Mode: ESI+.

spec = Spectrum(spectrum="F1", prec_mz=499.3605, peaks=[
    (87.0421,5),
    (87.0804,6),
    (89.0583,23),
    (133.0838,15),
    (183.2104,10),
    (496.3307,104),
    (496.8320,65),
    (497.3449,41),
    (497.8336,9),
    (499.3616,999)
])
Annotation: The ion is C26H52NaO7+. Another ion of the same compound would help confirm this. RT 7.4 min.

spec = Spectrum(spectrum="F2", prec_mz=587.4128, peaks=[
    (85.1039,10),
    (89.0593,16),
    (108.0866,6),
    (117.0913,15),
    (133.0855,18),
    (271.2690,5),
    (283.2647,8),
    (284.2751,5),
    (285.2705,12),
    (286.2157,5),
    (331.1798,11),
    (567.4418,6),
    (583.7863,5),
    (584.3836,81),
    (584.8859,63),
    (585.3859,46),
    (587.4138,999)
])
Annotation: Ion formula probably C30H60NaO9+. RT 7.4 min.

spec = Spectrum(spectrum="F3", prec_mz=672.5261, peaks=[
    (89.0593,256,"C4H9O2+"),
    (99.1155,30),
    (127.1483,31,"C9H19+"),
    (133.0869,288),
    (134.0887,34),
    (177.1116,142,"C8H17O4+"),
    (271.2603,52),
    (315.2938,39),
    (327.2038,30,"C17H29NO5+•"),
    (415.2555,84),
    (459.2803,229,"C20H43O11+"),
    (460.2884,65),
    (473.2578,49),
    (481.2595,50),
    (611.4746,30,"C32H67O10+"),
    (655.4968,102,"C34H71O11+"),
    (670.4495,42),
    (672.5265,999,"C34H74NO11+ precursor")
])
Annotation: Likely formula C34H70O11 ([M+NH4]+, ion C34H74NO11+). Likely class: Organooxygen compounds. A better scan would help confirm this. RT 6.9 min.
Ranked candidates for C34H70O11 [M+NH4]+: CCCCCCCCCCCCCCOCCOCCOCCOCCOCCOCCOCCOCCOCCOCCO 0.40; something else 0.60

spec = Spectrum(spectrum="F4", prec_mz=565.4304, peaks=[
    (85.1007,41,"C6H13+"),
    (89.0592,51,"C4H9O2+"),
    (101.0593,71,"C5H9O2+"),
    (133.0859,72,"C6H13O3+"),
    (177.1131,67),
    (283.2630,999,"C18H35O2+"),
    (284.2665,219),
    (285.2744,42),
    (562.3690,327),
    (562.8697,317),
    (563.3660,69),
    (565.4282,44,"C30H61O9+ precursor")
])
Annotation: Tentatively CCCCCCCCCCCCCCCC(=O)OCCOCCOCCOCCOCCOCCOCCO or a related isomer (C30H60O9, [M+H]+). RT 7.4 min.
Ranked candidates for C30H60O9 [M+H]+: CCCCCCCCCCCCCCCC(=O)OCCOCCOCCOCCOCCOCCOCCO 0.52; CCCCCCCCC(CCCCCC)C(=O)OCCOCCOCCOCCOCCOCCOCCO (in silico) 0.03; something else 0.45

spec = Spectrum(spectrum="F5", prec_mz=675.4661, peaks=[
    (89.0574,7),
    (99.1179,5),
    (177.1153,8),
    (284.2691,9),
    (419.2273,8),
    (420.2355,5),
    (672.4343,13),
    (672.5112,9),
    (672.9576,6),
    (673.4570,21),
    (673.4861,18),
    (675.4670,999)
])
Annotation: Ion formula probably C34H68NaO11+. A better scan would help confirm this. RT 7.3 min.

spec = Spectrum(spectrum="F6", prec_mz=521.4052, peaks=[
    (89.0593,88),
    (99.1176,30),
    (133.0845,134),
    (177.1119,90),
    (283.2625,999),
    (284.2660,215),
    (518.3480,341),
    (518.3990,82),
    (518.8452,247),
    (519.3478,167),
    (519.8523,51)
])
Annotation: The ion is C28H57O8+. A better scan would help confirm this. RT 7.4 min.

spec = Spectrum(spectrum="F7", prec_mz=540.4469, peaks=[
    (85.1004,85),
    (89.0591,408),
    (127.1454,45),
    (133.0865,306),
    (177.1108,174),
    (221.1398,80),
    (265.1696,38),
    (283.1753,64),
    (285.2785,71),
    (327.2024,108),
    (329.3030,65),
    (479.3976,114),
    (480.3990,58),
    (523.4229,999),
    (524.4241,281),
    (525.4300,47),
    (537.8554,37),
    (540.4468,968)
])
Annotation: Ion formula probably C28H62NO8+. A better scan would help confirm this. RT 7.1 min.

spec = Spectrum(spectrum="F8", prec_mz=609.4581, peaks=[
    (89.0596,83,"C4H9O2+"),
    (113.1325,39),
    (133.0844,81),
    (177.1152,49),
    (283.2637,999,"C18H35O2+"),
    (284.2681,173),
    (285.2706,36),
    (329.3088,45),
    (606.3933,110),
    (606.9001,123),
    (607.3586,38),
    (607.4052,70)
])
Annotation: Ion formula probably C32H65O10+. A better scan would help confirm this. RT 7.4 min.
Ranked candidates for C32H64O10 [M+H]+: CCCCCCCCCCCCCCCC(=O)OCCOCCOCCOCCOCCOCCOCCOCCO 0.15; something else 0.85

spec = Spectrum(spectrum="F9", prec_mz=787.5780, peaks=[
    (85.1029,52),
    (87.0437,47,"C4H7O2+"),
    (89.0596,371,"C4H9O2+"),
    (133.0859,389,"C6H13O3+"),
    (161.1203,57),
    (175.0989,67),
    (177.1123,349,"C8H17O4+"),
    (197.2267,62,"C14H29+"),
    (221.1379,92,"C10H21O5+"),
    (265.1673,75),
    (283.2656,186),
    (285.2774,132,"C18H37O2+"),
    (309.1888,74),
    (329.3078,123),
    (353.2149,65),
    (397.2454,72),
    (591.3582,82,"C26H55O14+"),
    (787.5800,999,"C40H83O14+ precursor")
])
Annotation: Likely formula C40H82O14 ([M+H]+, ion C40H83O14+). RT 7.0 min.
Ranked candidates for C40H82O14 [M+H]+: CCCCCCCCCCCCCCOCCOCCOCCOCCOCCOCCOCCOCCOCCOCCOCCOCCOCCO 0.35; something else 0.65

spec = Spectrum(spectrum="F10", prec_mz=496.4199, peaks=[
    (85.1016,110,"C6H13+"),
    (89.0583,283),
    (99.1159,53,"C7H15+"),
    (133.0853,259),
    (177.1122,210),
    (221.1394,49),
    (283.1751,119,"C12H27O7+"),
    (285.2808,95),
    (329.3026,40),
    (435.3655,96),
    (436.3759,37),
    (479.3956,999,"C26H55O7+"),
    (480.3979,266),
    (481.4025,54),
    (493.3226,48),
    (494.5644,33),
    (496.4197,345,"C26H58NO7+ precursor")
])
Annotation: Tentatively 3,6,9,12,15,18-Hexaoxadotriacontan-1-ol, CCCCCCCCCCCCCCOCCOCCOCCOCCOCCOCCO or a related isomer (C26H54O7, [M+NH4]+). Likely class: Organooxygen compounds. RT 7.2 min.
Ranked candidates for C26H54O7 [M+NH4]+: 3,6,9,12,15,18-Hexaoxadotriacontan-1-ol, CCCCCCCCCCCCCCOCCOCCOCCOCCOCCOCCO 0.66; something else 0.34

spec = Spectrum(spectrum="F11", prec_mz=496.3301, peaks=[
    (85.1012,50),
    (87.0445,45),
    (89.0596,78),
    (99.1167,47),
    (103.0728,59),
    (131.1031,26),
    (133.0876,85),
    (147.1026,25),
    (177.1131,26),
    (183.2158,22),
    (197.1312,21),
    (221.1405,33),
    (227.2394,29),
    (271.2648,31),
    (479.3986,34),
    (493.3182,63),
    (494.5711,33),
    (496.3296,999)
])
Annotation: Fragments with one fitting formula: 99.1167 C7H15+, 89.0596 C4H9O2+, 87.0445 C4H7O2+, 85.1012 C6H13+. No formula scored well. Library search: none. RT 7.2 min.

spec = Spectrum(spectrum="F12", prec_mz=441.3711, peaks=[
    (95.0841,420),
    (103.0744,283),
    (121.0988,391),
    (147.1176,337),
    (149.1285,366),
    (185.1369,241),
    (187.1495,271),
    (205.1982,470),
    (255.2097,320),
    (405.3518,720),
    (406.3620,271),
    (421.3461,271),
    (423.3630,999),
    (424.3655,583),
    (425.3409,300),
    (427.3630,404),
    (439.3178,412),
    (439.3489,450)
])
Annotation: The ion is C30H49O2+. A better scan would help confirm this. RT 7.4 min.

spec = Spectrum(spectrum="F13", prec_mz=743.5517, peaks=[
    (85.1015,73,"C6H13+"),
    (87.0429,57),
    (89.0591,366,"C4H9O2+"),
    (117.0907,59,"C6H13O2+"),
    (133.0862,381,"C6H13O3+"),
    (134.0887,56),
    (177.1129,290,"C8H17O4+"),
    (221.1390,130,"C10H21O5+"),
    (241.2533,54,"C16H33O+"),
    (265.1642,95,"C12H25O6+"),
    (283.1732,47),
    (283.2634,97,"C18H35O2+"),
    (285.2799,185),
    (309.1932,73),
    (329.3039,139,"C20H41O3+"),
    (441.2693,53,"C20H41O10+"),
    (547.3320,104,"C24H51O13+"),
    (743.5521,999,"C38H79O13+ precursor")
])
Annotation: Likely formula C38H78O13 ([M+H]+, ion C38H79O13+). Likely class: Organooxygen compounds. RT 7.0 min.
Ranked candidates for C38H78O13 [M+H]+: CCCCCCCCCCCCCCOCCOCCOCCOCCOCCOCCOCCOCCOCCOCCOCCOCCO 0.46; something else 0.54

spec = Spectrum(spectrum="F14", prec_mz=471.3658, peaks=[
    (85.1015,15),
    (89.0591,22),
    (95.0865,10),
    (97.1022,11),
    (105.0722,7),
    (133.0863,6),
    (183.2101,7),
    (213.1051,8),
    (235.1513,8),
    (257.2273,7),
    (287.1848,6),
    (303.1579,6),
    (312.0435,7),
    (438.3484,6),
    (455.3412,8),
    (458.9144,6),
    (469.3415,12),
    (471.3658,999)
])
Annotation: Ion formula probably C25H52NaO6+. Another ion of the same compound would help confirm this. RT 7.3 min.

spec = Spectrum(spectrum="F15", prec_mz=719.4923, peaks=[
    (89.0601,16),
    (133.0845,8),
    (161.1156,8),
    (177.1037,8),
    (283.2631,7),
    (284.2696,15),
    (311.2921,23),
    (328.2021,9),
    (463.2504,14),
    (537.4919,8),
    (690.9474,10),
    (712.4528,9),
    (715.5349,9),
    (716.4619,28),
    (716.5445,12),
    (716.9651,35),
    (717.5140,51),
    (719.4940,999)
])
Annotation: Ion formula probably C36H72NaO12+. A better scan would help confirm this. RT 7.3 min.

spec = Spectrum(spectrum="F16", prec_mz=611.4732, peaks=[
    (89.0596,401,"C4H9O2+"),
    (99.1152,44),
    (133.0861,450,"C6H13O3+"),
    (134.0911,52),
    (175.0949,41),
    (177.1128,306,"C8H17O4+"),
    (183.2135,39),
    (221.1393,114),
    (265.1670,58),
    (271.2652,91),
    (283.1728,42),
    (283.2642,78),
    (315.2920,80),
    (327.2010,63,"C14H31O8+"),
    (371.2269,65,"C16H35O9+"),
    (415.2537,999,"C18H39O10+"),
    (416.2595,204),
    (611.4764,64,"C32H67O10+ precursor")
])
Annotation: Ion formula probably C32H67O10+. RT 6.9 min.
Ranked candidates for C32H66O10 [M+H]+: CCCCCCCCCCCCCCOCCOCCOCCOCCOCCOCCOCCOCCOCCO 0.35; something else 0.65

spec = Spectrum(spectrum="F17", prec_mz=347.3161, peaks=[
    (85.0992,106),
    (89.0593,787),
    (99.1199,59),
    (107.0690,138),
    (108.0744,35),
    (111.1211,37),
    (113.1340,87),
    (127.1497,64),
    (133.0876,186),
    (134.0868,54),
    (151.0970,999,"C6H15O4+"),
    (152.0972,42),
    (285.2735,39),
    (318.2369,34),
    (347.3189,104,"C20H43O4+ precursor")
])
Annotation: Likely formula C20H42O4 ([M+H]+, ion C20H43O4+). A better scan would help confirm this. RT 7.2 min.
Ranked candidates for C20H42O4 [M+H]+: 2-[2-(2-tetradecoxyethoxy)ethoxy]ethanol, CCCCCCCCCCCCCCOCCOCCOCCO 0.35; 2-[2-(2-tetradecan-5-yloxyethoxy)ethoxy]ethanol, CCCCCCCCCC(CCCC)OCCOCCOCCO 0.03; something else 0.62

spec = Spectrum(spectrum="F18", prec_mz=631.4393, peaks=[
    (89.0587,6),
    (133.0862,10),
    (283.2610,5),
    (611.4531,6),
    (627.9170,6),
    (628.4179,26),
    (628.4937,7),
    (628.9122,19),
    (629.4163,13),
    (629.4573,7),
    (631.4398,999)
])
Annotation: Ion formula probably C32H64NaO10+. A better scan would help confirm this. RT 7.4 min.

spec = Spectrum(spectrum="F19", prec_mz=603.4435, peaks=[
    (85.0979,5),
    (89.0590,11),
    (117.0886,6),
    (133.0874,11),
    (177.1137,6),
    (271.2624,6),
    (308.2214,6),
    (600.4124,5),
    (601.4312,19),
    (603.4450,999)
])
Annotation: Ion formula probably C31H64NaO9+. Another ion of the same compound would help confirm this. RT 7.2 min.

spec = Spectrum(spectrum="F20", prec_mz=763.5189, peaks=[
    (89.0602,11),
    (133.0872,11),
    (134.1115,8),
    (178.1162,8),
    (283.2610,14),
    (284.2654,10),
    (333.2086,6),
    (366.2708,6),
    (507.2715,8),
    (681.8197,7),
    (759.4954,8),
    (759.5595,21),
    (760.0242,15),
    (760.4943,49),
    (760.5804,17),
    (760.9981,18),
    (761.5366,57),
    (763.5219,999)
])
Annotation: Fragments with one fitting formula: 89.0602 C4H9O2+. No formula scored well. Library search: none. RT 7.3 min.

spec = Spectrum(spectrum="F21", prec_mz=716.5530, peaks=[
    (89.0594,299,"C4H9O2+"),
    (90.0643,34),
    (113.1342,42),
    (133.0864,479,"C6H13O3+"),
    (134.0879,48),
    (177.1128,118,"C8H17O4+"),
    (183.2076,38),
    (221.1375,48,"C10H21O5+"),
    (271.2599,42),
    (459.2796,170,"C20H43O11+"),
    (503.3018,196),
    (504.3039,80),
    (517.2891,43),
    (655.4996,79,"C34H71O11+"),
    (699.5240,50,"C36H75O12+"),
    (713.9758,38),
    (714.4909,40),
    (716.5514,999,"C36H78NO12+ precursor")
])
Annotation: Likely formula C36H74O12 ([M+NH4]+, ion C36H78NO12+). RT 6.9 min.
Ranked candidates for C36H74O12 [M+NH4]+: CCCCCCCCCCCCCCOCCOCCOCCOCCOCCOCCOCCOCCOCCOCCOCCO 0.14; something else 0.86

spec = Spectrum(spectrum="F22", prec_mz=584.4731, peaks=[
    (85.1017,67,"C6H13+"),
    (89.0593,295,"C4H9O2+"),
    (117.0922,41),
    (127.1478,39,"C9H19+"),
    (133.0860,247,"C6H13O3+"),
    (177.1118,163,"C8H17O4+"),
    (221.1398,48),
    (265.1666,30),
    (285.2772,44),
    (327.2034,24),
    (329.3036,47),
    (371.2263,33,"C16H35O9+"),
    (523.4256,106),
    (567.4464,567,"C30H63O9+"),
    (568.4499,158),
    (569.4586,32),
    (582.4534,24),
    (584.4734,999,"C30H66NO9+ precursor")
])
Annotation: Tentatively CCCCCCCCCCCCCCOCCOCCOCCOCCOCCOCCOCCOCCO or a related isomer (C30H62O9, [M+NH4]+). Likely class: Organooxygen compounds. RT 7.1 min.
Ranked candidates for C30H62O9 [M+NH4]+: CCCCCCCCCCCCCCOCCOCCOCCOCCOCCOCCOCCOCCO 0.51; something else 0.49

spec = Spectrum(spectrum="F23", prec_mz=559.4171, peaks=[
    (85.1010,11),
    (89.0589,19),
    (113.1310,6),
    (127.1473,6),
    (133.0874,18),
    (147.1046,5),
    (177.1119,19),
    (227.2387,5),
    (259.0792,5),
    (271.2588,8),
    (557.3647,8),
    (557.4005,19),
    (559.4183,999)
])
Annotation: Ion formula probably C29H60NaO8+. RT 7.3 min.

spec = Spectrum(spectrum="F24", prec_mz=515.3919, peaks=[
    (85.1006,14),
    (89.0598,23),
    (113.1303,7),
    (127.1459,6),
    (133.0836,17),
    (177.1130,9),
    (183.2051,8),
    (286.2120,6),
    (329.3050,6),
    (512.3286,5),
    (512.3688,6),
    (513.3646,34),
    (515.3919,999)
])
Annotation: Ion formula probably C27H56NaO7+. A better scan would help confirm this. RT 7.3 min.

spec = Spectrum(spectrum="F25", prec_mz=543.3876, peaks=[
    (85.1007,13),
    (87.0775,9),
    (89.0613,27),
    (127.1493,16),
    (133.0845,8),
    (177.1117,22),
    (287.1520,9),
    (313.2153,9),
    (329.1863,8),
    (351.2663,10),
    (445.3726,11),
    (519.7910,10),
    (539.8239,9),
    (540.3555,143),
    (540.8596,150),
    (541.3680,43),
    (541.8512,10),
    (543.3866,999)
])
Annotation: The ion is C28H56NaO8+. Another ion of the same compound would help confirm this. RT 7.4 min.
